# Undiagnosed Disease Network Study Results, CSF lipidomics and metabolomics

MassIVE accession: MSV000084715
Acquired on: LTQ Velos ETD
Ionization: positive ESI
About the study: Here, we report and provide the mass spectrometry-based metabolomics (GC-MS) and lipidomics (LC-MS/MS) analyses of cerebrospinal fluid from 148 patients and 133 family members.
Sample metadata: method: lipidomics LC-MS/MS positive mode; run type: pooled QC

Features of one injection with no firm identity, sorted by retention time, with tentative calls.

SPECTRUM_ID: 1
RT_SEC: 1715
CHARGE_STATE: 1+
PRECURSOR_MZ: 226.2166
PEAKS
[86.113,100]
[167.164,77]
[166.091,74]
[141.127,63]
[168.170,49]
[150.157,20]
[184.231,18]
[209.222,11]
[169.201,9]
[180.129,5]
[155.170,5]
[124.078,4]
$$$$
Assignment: Ion formula probably C14H28NO+. This scan alone may not settle the call. Much of the strong signal is not assigned to this ion.

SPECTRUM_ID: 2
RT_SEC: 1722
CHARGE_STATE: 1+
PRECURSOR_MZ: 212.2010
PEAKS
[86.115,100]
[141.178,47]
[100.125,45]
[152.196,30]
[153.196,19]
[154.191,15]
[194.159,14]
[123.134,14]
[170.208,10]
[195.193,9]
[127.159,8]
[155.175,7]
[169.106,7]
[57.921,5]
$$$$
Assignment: Ion formula probably C13H26NO+. Much of the strong signal is not assigned to this ion.

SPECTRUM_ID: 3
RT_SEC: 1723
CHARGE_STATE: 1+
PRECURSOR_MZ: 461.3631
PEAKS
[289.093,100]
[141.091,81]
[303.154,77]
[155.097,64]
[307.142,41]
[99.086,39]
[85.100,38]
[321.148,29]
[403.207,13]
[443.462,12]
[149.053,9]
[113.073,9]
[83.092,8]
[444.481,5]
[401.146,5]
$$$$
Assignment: Ion formula probably C29H49O4+. This scan alone may not settle the call. Much of the strong signal is not assigned to this ion.

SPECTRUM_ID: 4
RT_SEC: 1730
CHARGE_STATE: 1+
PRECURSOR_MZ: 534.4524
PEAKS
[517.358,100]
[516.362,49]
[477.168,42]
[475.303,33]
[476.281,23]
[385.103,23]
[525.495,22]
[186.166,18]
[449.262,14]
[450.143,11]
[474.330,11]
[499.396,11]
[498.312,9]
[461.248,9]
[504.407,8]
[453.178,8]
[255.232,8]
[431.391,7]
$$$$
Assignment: Ion formula probably C33H60NO4+. This scan alone may not settle the call.

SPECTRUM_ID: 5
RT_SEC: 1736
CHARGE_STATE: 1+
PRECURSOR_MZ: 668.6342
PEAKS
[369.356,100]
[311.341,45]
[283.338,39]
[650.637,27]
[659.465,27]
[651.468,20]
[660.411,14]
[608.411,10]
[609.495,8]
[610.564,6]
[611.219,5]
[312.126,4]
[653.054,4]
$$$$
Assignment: The ion is C45H82NO2+.

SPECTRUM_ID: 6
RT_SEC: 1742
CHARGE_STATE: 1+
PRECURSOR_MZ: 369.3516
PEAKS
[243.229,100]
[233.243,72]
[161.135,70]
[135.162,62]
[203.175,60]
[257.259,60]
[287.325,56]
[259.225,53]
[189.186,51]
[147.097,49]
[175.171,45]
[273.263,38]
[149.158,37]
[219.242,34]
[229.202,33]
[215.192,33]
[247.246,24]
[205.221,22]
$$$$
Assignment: Ion formula probably C27H45+. This scan alone may not settle the call. Much of the strong signal is not assigned to this ion.

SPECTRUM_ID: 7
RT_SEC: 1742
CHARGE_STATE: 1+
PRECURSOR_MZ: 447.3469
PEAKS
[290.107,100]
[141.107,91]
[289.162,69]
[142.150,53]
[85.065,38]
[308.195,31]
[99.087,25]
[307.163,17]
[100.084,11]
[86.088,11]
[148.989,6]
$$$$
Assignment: Ion formula probably C28H47O4+. Much of the strong signal is not assigned to this ion.

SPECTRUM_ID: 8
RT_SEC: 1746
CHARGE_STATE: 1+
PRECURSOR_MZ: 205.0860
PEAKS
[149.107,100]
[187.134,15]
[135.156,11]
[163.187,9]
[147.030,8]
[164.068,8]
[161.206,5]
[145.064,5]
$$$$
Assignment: The ion is C12H13O3+. This scan alone may not settle the call. Much of the strong signal is not assigned to this ion.

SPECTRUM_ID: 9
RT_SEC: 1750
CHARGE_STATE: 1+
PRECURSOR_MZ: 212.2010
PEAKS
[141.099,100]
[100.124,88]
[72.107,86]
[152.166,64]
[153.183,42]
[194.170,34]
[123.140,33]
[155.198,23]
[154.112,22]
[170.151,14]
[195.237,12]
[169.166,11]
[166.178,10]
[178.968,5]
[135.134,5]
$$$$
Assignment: Ion formula probably C13H26NO+. Much of the strong signal is not assigned to this ion.

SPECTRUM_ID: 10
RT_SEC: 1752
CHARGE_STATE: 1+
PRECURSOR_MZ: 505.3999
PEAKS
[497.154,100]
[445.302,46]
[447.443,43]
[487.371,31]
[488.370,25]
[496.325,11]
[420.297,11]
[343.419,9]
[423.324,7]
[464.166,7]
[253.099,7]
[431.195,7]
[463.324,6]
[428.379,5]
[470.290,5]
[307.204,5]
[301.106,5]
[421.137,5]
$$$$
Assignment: Ion formula probably C30H53N2O4+.

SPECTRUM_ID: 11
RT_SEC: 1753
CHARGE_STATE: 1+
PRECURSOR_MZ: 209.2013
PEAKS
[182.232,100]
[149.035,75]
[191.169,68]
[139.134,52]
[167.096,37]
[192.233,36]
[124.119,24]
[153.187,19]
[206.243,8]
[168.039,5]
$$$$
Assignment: The ion is C13H25N2+. This scan alone may not settle the call.

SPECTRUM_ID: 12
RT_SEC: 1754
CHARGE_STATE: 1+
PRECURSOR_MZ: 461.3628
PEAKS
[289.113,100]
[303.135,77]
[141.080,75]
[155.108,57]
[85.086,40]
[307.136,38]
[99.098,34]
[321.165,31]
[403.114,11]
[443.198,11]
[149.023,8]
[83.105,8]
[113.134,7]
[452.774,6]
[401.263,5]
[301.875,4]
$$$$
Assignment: Ion formula probably C29H49O4+. Another ion of the same compound would help confirm this. Much of the strong signal is not assigned to this ion.

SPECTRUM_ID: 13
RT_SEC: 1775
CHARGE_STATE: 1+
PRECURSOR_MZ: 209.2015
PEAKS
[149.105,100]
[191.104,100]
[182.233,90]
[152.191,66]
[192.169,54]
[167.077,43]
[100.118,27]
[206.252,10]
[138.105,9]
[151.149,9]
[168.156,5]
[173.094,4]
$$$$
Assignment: The ion is C13H25N2+. This scan alone may not settle the call.

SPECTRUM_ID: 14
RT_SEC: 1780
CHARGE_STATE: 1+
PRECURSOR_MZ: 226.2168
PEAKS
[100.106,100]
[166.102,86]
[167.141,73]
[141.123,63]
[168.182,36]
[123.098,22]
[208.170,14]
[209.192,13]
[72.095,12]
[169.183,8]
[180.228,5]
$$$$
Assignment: Ion formula probably C14H28NO+. This scan alone may not settle the call. Much of the strong signal is not assigned to this ion.

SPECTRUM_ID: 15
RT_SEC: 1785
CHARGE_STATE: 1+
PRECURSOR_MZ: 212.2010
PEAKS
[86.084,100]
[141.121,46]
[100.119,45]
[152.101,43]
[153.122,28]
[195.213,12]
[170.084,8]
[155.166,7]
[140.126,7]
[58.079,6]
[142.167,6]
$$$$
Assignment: Ion formula probably C13H26NO+. Much of the strong signal is not assigned to this ion.

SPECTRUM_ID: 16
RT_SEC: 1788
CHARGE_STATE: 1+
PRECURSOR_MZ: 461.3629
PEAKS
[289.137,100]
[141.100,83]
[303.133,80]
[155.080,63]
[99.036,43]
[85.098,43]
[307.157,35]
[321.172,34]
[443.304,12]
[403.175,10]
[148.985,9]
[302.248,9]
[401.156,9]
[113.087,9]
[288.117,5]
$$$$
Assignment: Ion formula probably C29H49O4+. Another ion of the same compound would help confirm this. Much of the strong signal is not assigned to this ion.

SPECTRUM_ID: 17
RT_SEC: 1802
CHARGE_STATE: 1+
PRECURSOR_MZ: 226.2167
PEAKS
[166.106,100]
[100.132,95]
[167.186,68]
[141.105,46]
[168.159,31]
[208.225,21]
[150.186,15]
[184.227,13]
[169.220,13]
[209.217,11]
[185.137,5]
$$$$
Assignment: Ion formula probably C14H28NO+. This scan alone may not settle the call. Much of the strong signal is not assigned to this ion.

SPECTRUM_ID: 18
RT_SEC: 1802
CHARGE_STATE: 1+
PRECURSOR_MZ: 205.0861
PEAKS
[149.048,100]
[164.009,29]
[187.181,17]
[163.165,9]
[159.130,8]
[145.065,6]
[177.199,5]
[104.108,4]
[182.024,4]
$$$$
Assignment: Likely siloxane background ion. This scan alone may not settle the call. (p = 0.93)

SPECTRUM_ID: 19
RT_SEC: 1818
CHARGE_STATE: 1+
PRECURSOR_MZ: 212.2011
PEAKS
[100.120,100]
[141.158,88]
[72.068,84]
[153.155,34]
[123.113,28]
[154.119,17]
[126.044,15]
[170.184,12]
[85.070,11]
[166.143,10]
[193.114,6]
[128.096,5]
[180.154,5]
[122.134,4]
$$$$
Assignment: Ion formula probably C13H26NO+. Much of the strong signal is not assigned to this ion.

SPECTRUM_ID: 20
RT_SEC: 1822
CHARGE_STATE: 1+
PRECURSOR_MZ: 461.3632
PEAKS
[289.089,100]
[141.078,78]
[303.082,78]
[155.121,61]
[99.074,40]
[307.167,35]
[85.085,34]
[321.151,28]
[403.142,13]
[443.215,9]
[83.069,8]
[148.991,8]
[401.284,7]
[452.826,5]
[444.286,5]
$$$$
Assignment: Ion formula probably C29H49O4+. Another ion of the same compound would help confirm this. Much of the strong signal is not assigned to this ion.

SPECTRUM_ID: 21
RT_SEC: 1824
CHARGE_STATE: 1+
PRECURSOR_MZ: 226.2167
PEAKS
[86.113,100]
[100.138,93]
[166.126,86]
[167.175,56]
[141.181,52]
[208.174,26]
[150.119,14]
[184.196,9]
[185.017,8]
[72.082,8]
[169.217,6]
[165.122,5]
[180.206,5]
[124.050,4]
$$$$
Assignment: Ion formula probably C14H28NO+. This scan alone may not settle the call. Much of the strong signal is not assigned to this ion.

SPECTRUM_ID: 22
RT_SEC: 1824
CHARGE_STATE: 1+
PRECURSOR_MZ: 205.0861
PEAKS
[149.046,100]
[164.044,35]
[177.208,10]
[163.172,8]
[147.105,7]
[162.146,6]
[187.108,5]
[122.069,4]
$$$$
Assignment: Ion formula probably C12H13O3+. This scan alone may not settle the call. Much of the strong signal is not assigned to this ion.

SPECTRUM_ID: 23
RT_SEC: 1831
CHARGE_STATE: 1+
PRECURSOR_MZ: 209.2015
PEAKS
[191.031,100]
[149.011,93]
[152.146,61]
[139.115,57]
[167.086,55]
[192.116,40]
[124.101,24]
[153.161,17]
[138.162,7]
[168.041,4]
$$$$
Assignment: The ion is C13H25N2+. This scan alone may not settle the call. Much of the strong signal is not assigned to this ion.

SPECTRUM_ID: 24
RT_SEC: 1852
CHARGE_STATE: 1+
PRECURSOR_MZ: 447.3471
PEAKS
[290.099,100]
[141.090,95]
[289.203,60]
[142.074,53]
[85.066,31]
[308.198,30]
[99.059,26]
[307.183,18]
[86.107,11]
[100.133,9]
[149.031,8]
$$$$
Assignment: Ion formula probably C28H47O4+. This scan alone may not settle the call. Much of the strong signal is not assigned to this ion.

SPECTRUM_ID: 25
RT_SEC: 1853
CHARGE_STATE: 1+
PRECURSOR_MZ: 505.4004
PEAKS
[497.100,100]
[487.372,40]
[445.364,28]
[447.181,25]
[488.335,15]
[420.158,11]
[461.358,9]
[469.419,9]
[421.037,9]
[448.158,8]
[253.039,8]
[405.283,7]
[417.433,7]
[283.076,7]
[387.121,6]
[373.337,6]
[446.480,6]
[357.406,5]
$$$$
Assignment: Ion formula probably C30H53N2O4+. This scan alone may not settle the call.
